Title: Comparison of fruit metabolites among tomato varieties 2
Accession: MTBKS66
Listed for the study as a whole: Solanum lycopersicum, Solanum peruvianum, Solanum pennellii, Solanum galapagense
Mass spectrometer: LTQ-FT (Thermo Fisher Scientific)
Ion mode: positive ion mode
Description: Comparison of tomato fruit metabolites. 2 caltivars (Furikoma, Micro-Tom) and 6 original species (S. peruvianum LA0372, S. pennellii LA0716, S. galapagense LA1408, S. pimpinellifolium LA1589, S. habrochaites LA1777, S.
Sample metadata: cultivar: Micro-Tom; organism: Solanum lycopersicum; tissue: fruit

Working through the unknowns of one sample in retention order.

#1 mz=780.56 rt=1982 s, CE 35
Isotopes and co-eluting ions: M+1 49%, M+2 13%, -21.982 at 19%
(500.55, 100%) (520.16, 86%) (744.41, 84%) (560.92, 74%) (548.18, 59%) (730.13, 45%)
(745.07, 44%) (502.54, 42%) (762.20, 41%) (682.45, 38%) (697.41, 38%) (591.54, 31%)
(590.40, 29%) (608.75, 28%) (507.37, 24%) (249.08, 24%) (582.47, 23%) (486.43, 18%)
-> Best ion formula, uncertain: C42H80NNaO8P+. Another ion of the same compound would help confirm this.

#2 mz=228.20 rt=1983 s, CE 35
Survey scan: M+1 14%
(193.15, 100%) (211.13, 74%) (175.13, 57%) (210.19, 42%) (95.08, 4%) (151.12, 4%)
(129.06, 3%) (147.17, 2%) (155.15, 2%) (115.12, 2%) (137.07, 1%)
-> Best ion formula, uncertain: C13H26NO2+. This scan alone may not settle the call.

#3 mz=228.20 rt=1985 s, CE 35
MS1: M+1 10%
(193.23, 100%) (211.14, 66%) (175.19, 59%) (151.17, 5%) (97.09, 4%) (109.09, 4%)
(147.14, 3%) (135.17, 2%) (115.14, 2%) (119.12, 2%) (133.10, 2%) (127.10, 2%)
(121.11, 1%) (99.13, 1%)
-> Best ion formula, uncertain: C13H26NO2+. This scan alone may not settle the call.
